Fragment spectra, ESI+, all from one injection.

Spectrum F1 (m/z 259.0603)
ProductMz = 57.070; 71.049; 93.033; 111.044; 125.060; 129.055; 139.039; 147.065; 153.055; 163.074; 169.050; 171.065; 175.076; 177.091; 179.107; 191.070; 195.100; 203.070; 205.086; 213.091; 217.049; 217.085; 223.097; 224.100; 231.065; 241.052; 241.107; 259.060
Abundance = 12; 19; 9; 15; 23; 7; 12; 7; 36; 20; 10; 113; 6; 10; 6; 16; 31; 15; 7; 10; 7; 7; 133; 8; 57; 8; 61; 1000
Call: Composition C14H11O5+; not identified further. This scan alone may not settle the call. RT = 48 s

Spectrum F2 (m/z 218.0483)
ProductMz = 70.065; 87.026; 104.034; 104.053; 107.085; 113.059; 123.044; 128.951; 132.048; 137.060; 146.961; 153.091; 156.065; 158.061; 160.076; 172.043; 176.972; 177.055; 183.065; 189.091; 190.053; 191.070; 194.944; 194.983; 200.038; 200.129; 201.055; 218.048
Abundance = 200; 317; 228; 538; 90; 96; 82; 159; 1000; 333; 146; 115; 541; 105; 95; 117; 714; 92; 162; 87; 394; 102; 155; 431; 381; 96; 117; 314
ann = C4H8N+ (C4H4O4S lost); C4H7S+ (C4H5NO4 lost); C3H6NO3+ (C5H6OS lost); C4H10NS+ (C4H2O4 lost); C8H11+ (HNO4S lost); C6H9O2+ (C2H3NO2S lost); C7H7O2+ (CH5NO2S lost); -; C5H10NOS+ (C3H2O3 lost); C8H9O2+ (H3NO2S lost); C3HNO4S+•; -; C7H10NO3+ (CH2OS lost); -; -; C7H10NO2S+ (CH2O2 lost); -; -; -; -; C7H12NO3S+ (CO lost); -; -; -; C8H10NO3S+ (H2O lost); -; -; C8H12NO4S+ (precursor)
Call: Best ion formula, uncertain: C8H12NO4S+. RT = 51 s

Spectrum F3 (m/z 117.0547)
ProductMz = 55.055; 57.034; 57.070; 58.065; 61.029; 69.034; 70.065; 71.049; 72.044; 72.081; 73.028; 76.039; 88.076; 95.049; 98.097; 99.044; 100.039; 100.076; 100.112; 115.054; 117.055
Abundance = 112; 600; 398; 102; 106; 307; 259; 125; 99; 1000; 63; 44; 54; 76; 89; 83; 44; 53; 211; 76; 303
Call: Neutral losses: CH2O2 to 71.049, C2H4O2 to 57.034. By mass alone: 99.044 C5H7O2+, 73.028 C3H5O2+, 72.044 C3H6NO+, 71.049 C4H7O+, 69.034 C4H5O+, 61.029 C2H5O2+, 57.070 C4H9+, 57.034 C3H5O+, 55.055 C4H7+. No confident formula. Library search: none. RT = 52 s

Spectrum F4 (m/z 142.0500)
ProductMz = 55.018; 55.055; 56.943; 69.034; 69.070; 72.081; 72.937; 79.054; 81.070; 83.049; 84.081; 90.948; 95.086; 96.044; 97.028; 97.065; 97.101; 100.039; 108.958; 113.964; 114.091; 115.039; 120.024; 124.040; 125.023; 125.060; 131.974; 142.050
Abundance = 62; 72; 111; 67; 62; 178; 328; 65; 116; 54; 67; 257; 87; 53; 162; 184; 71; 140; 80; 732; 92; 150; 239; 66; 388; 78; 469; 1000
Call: Composition C6H8NO3+; not identified further. This scan alone may not settle the call. Some main peaks are unassigned, so the spectrum may be mixed. RT = 53 s

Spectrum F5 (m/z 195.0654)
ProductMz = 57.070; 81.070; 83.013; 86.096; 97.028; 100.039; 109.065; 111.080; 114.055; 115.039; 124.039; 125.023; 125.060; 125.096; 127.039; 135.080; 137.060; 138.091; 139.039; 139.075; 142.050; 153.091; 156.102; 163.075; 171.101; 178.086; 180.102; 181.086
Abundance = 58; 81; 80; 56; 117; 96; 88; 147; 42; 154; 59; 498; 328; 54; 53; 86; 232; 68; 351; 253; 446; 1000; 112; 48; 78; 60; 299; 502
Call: Ion C10H11O4+, likely [M+H]+ of C10H10O4; structure open. Some main peaks are unassigned, so the spectrum may be mixed. RT = 55 s

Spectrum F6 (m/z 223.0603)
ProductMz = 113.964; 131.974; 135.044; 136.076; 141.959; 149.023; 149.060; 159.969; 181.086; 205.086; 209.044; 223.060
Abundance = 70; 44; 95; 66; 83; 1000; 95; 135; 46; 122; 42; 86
ann = -; -; C8H7O2+ (C3H4O3 lost); -; -; C8H5O3+ (C3H6O2 lost); C9H9O2+ (C2H2O3 lost); -; -; -; C10H9O5+ (CH2 lost); C11H11O5+ (precursor)
Call: Ion C11H11O5+, likely [M+H]+ of C11H10O5; structure open. RT = 56 s.
Structure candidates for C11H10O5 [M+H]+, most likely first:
  2-Succinylbenzoate, O=C(O)CCC(=O)c1ccccc1C(=O)O 8%
  3-(1,3-benzodioxol-5-yl)-2-oxobutanoic acid, CC(C(=O)C(=O)O)c1ccc2c(c1)OCO2 4%
  3-(1,3-benzodioxol-5-yl)-2-methyl-3-oxopropanoic acid, CC(C(=O)O)C(=O)c1ccc2c(c1)OCO2 4%
  ethyl 2-(1,3-benzodioxol-5-yl)-2-oxoacetate, CCOC(=O)C(=O)c1ccc2c(c1)OCO2 4%
  other 80%

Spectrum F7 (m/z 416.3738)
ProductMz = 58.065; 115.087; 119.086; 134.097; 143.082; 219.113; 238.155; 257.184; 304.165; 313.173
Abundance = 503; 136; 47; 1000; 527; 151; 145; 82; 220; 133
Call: By mass alone: 143.082 C6H11N2O2+, 134.097 C9H12N+, 115.087 C5H11N2O+, 58.065 C3H8N+. No confident formula. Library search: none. RT = 56 s

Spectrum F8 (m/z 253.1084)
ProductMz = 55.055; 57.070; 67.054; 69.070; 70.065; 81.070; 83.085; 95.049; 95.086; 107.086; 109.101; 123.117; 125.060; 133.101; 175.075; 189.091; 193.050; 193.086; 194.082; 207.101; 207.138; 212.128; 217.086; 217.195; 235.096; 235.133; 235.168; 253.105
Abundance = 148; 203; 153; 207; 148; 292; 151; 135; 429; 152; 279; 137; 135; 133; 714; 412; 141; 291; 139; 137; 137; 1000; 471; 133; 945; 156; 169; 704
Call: Neutral losses: C2H4O2 to 193.086. By mass alone: 133.101 C10H13+, 125.060 C7H9O2+, 123.117 C9H15+, 109.101 C8H13+, 107.086 C8H11+, 95.086 C7H11+, 95.049 C6H7O+, 83.085 C6H11+, 81.070 C6H9+, 70.065 C4H8N+, 69.070 C5H9+, 67.054 C5H7+, 57.070 C4H9+, 55.055 C4H7+. No confident formula. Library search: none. RT = 58 s

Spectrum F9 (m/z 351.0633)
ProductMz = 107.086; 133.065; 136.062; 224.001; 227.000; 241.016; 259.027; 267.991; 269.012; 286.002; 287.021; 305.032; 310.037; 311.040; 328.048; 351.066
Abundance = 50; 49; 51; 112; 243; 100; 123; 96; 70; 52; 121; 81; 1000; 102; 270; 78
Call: Likely iron adduct ion: FeC14H19N2O5+. RT = 59 s

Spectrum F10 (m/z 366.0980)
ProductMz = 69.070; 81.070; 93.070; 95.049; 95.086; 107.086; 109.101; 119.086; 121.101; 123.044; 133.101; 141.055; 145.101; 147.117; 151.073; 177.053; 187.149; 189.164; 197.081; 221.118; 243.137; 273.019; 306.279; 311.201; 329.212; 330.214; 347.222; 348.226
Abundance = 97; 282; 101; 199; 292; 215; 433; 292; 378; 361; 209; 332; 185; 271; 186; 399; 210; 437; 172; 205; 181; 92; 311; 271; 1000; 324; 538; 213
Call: By mass alone: 147.117 C11H15+, 145.101 C11H13+, 141.055 C7H9O3+, 133.101 C10H13+, 123.044 C7H7O2+, 121.101 C9H13+, 119.086 C9H11+, 109.101 C8H13+, 107.086 C8H11+, 95.086 C7H11+, 95.049 C6H7O+, 93.070 C7H9+, 81.070 C6H9+, 69.070 C5H9+. No confident formula. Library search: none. RT = 59 s

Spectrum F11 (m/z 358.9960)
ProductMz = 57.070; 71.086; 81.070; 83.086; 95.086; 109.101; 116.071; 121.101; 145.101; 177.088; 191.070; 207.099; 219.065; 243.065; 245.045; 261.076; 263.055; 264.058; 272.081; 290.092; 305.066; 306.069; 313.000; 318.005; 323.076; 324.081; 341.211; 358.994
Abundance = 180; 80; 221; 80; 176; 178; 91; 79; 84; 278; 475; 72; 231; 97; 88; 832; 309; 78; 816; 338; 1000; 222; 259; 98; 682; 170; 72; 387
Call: By mass alone: 145.101 C11H13+, 121.101 C9H13+, 116.071 C5H10NO2+, 109.101 C8H13+, 95.086 C7H11+, 83.086 C6H11+, 81.070 C6H9+, 71.086 C5H11+, 57.070 C4H9+. No confident formula. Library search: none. RT = 59 s

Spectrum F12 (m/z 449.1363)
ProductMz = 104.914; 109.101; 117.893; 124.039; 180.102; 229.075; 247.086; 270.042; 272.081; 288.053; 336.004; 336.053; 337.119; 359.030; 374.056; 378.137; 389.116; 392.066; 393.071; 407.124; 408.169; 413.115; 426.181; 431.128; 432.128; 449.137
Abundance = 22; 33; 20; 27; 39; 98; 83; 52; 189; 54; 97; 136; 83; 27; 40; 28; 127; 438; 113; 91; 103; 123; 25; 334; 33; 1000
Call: Neutral losses: 2 H2O to 413.115. By mass alone: 124.039 C6H6NO2+, 109.101 C8H13+. No confident formula. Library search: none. RT = 59 s

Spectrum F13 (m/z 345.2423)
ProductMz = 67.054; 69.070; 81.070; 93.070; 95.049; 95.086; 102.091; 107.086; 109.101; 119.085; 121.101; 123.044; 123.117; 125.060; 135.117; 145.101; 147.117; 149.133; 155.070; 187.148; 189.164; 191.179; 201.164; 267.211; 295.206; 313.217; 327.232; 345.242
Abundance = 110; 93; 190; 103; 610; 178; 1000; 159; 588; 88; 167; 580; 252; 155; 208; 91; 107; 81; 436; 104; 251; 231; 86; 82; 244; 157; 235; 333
ann = C5H7+; C5H9+; C6H9+; C7H9+; C6H7O+; C7H11+; -; C8H11+; C8H13+; C9H11+; C9H13+; C7H7O2+; C9H15+; C7H9O2+; C10H15+; C11H13+; C11H15+ (C11H18O3 lost); C11H17+ (C11H16O3 lost); C8H11O3+ (C14H22 lost); C14H19+ (C8H14O3 lost); C14H21+ (C8H12O3 lost); C14H23+ (C8H10O3 lost); C15H21+ (C7H12O3 lost); C20H27+ (C2H6O3 lost); C21H27O+ (CH6O2 lost); C21H29O2+ (CH4O lost); C22H31O2+ (H2O lost); C22H33O3+ (precursor)
Call: Composition C22H33O3+; not identified further. Likely class: Prenol lipids. RT = 62 s.
Structure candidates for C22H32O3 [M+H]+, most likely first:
  Tricycloalternarene 5b, COC1CCC2=C(CC3C(C(C)=CCC=C(C)C)CCC3(C)O2)C1=O 8%
  Tricycloalternarene 5a, COC1CCC(=O)C2=C1OC1(C)CCC(C(C)=CCC=C(C)C)C1C2 6%
  other 86%

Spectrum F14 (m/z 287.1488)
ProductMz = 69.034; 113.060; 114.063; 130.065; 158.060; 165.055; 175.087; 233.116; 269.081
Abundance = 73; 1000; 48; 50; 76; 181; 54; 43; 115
ann = C4H5O+; C6H9O2+ (C8H14O4 lost); -; -; -; -; -; -; -
Call: [M+H]+ of C14H22O6; best candidate, uncertain: C=C(C)C(=O)OCCOCCOCCOC(=O)C(=C)C. RT = 63 s.
Structure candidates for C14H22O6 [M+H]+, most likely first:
  C=C(C)C(=O)OCCOCCOCCOC(=O)C(=C)C 69%
  other 31%

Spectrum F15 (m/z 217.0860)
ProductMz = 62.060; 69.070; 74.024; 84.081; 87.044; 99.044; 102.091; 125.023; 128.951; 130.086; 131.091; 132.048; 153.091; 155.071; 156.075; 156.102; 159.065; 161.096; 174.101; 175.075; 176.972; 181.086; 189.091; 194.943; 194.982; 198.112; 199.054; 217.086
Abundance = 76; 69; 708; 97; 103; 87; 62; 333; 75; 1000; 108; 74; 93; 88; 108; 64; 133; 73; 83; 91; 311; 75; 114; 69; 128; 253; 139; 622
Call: Composition C13H13O3+; not identified further. May be an in-source fragment. Some main peaks are unassigned, so the spectrum may be mixed. RT = 64 s

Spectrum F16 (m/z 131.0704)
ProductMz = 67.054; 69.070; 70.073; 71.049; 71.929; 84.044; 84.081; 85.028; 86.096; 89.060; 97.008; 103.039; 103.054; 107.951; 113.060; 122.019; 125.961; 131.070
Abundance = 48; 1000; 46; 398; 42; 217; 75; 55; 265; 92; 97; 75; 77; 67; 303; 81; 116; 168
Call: Neutral losses: H2O to 113.060, C2H4O2 to 71.049. By mass alone: 113.060 C6H9O2+, 103.039 C4H7O3+, 89.060 C4H9O2+, 85.028 C4H5O2+, 84.044 C4H6NO+, 71.049 C4H7O+, 69.070 C5H9+. No confident formula. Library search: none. RT = 66 s

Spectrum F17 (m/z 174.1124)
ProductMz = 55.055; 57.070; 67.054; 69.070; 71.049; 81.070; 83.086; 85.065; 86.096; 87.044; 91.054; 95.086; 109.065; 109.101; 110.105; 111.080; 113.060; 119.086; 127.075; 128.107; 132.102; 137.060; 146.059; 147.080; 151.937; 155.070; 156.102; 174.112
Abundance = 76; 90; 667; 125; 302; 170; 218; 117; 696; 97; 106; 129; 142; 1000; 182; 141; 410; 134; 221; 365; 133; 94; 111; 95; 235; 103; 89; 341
ann = C4H7+ (C4H9NO3 lost); C4H9+ (C4H7NO3 lost); C5H7+ (C3H9NO3 lost); C5H9+ (C3H7NO3 lost); C4H7O+ (C4H9NO2 lost); C6H9+ (C2H7NO3 lost); C6H11+ (C2H5NO3 lost); C5H9O+ (C3H7NO2 lost); C5H12N+ (C3H4O3 lost); C4H7O2+ (C4H9NO lost); C7H7+ (CH9NO3 lost); C7H11+ (CH5NO3 lost); C7H9O+ (CH7NO2 lost); -; -; C7H11O+ (CH5NO2 lost); C6H9O2+ (C2H7NO lost); -; C7H11O2+ (CH5NO lost); C7H14NO+ (CH2O2 lost); C6H14NO2+ (C2H2O lost); -; -; -; -; -; C8H14NO2+ (H2O lost); C8H16NO3+ (precursor)
Call: Composition C8H16NO3+; not identified further. RT = 67 s

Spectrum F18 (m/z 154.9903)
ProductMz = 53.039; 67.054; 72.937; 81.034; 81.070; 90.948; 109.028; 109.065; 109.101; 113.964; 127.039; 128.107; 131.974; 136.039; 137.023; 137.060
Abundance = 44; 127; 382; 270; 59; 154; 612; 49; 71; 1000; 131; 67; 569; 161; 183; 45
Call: Likely iron adduct ion: FeC4H7N2O+. RT = 67 s

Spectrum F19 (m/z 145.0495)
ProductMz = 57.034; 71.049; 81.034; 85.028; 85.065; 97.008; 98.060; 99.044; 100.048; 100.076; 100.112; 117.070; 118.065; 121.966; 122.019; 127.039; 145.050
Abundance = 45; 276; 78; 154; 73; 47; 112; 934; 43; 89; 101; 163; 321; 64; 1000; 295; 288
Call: Composition C6H9O4+; not identified further. RT = 68 s

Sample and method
Sample origin: Alternaria
Acquired on: Q Exactive
Preparation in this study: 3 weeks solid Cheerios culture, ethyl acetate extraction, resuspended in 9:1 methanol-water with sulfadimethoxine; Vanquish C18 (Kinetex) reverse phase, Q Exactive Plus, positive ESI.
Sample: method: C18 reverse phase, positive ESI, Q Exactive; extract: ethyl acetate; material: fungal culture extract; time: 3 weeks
Title: Chemical and Genetic Fungal Diversity
Keywords: LCMS, ALTERNARIA
Accession: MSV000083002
